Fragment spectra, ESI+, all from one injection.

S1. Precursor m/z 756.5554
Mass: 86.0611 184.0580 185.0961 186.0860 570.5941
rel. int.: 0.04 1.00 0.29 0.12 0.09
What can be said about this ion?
Tentative composition C42H79NO8P+. This scan alone may not settle the call. Elutes at 26.6 min.

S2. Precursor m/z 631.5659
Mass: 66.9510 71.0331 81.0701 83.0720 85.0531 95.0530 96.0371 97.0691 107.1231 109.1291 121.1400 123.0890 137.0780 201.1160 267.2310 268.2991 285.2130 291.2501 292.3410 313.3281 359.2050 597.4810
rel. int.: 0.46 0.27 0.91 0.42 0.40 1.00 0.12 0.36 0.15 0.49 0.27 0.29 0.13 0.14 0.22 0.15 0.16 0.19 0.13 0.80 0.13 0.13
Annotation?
Tentative composition C41H75O4+. This scan alone may not settle the call. Some main peaks are unassigned, so the spectrum may be mixed. Elutes at 26.7 min.

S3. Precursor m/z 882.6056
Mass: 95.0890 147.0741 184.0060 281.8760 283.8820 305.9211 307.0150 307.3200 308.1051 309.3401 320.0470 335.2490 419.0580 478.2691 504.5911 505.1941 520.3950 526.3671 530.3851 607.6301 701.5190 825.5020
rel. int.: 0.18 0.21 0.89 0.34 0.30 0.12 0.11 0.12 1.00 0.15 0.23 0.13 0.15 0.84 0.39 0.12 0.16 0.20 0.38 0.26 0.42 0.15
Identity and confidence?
Tentative composition C45H89NO13P+. This scan alone may not settle the call. Confidence 0.71. Elutes at 26.6 min.
Peak formulas, by exact mass: 701.5190 C39H73O10+; 478.2691 C26H41NO5P+; 308.1051 C22H14NO+

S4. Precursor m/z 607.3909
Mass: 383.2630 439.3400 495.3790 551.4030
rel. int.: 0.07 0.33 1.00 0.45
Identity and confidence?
Tentative composition C38H56O4P+. This scan alone may not settle the call. Elutes at 26.6 min.

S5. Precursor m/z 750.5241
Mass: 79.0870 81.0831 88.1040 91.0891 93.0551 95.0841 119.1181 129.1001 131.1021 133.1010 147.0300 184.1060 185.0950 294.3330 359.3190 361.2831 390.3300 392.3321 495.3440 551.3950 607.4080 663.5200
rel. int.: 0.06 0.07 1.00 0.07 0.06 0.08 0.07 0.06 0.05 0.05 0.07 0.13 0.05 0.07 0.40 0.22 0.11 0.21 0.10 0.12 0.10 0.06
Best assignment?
Not annotated. Elutes at 26.7 min.

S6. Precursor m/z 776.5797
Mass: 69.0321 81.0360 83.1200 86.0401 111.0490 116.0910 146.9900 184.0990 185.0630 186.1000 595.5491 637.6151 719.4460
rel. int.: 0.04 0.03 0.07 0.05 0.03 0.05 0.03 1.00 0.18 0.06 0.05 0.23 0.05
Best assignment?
Tentative composition C42H83NO9P+. This scan alone may not settle the call. Some main peaks are unassigned, so the spectrum may be mixed. Elutes at 26.6 min.

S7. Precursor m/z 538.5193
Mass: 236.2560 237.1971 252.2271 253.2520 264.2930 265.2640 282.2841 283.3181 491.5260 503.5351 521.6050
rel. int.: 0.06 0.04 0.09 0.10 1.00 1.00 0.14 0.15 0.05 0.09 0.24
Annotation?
Tentative composition C34H68NO3+. Some main peaks are unassigned, so the spectrum may be mixed. Elutes at 26.6 min.

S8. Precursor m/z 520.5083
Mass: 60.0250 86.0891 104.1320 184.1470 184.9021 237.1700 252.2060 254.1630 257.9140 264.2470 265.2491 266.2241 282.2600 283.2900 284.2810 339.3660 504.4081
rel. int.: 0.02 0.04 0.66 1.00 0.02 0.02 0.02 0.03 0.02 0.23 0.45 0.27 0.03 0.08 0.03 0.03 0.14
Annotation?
The ion is C34H66NO2+. This scan alone may not settle the call. Elutes at 26.7 min.

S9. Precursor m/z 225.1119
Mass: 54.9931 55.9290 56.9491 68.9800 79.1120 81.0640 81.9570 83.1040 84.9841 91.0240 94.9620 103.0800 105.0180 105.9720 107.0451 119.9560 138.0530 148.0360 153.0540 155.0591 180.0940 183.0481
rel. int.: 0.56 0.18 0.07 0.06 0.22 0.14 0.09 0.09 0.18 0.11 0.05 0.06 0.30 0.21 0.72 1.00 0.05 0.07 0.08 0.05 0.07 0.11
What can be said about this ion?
The ion is C12H17O4+. This scan alone may not settle the call. Some main peaks are unassigned, so the spectrum may be mixed. Elutes at 26.6 min.

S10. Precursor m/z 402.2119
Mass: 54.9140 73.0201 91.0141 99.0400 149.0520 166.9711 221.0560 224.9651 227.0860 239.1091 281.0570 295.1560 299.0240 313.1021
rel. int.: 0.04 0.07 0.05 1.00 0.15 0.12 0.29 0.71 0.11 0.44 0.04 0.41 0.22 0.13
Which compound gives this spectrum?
Likely siloxane background ion. This scan alone may not settle the call. Confidence 0.93. Elutes at 26.6 min.

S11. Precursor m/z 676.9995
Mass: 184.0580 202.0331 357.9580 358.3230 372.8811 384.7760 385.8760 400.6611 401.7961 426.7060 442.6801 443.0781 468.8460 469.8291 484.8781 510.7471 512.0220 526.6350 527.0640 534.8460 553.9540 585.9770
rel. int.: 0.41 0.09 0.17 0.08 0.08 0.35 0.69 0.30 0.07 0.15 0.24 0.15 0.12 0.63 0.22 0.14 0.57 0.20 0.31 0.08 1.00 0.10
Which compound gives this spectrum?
Likely inorganic or metal-containing ion. Confidence 0.65. Elutes at 26.6 min.

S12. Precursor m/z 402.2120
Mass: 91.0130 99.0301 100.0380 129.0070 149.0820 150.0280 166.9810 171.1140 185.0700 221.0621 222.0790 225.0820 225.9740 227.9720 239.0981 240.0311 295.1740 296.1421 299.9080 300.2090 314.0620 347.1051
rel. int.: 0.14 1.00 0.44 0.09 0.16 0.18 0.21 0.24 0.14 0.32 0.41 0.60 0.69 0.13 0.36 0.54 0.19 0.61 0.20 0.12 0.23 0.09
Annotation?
Likely siloxane background ion. This scan alone may not settle the call. Confidence 0.93. Elutes at 26.6 min.

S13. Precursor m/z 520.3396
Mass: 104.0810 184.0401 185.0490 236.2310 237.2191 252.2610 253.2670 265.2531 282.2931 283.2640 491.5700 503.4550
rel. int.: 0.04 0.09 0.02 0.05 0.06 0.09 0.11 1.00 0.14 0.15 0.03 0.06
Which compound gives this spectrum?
The ion is C26H51NO7P+. This scan alone may not settle the call. Elutes at 26.6 min.

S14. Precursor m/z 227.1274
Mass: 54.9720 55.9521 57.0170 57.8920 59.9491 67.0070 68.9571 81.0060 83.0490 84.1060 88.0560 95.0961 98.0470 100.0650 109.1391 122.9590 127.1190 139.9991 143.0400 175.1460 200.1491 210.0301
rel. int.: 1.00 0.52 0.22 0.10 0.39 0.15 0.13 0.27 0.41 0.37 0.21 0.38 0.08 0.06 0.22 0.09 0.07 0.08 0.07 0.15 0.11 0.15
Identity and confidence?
Tentative composition C12H19O4+. This scan alone may not settle the call. Some main peaks are unassigned, so the spectrum may be mixed. Elutes at 26.6 min.

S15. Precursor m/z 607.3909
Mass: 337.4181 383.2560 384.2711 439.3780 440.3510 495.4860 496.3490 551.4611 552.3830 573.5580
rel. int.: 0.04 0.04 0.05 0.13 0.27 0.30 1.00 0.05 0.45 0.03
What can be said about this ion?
Tentative composition C38H56O4P+. This scan alone may not settle the call. Elutes at 26.6 min.

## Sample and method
Species: Homo sapiens
Mass spectrometer: Orbitrap Eclipse
Study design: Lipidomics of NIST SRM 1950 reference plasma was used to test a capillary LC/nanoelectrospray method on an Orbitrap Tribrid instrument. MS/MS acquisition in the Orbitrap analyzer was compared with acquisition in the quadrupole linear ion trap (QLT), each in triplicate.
Method: MS/MS in quadrupole linear ion trap
Material: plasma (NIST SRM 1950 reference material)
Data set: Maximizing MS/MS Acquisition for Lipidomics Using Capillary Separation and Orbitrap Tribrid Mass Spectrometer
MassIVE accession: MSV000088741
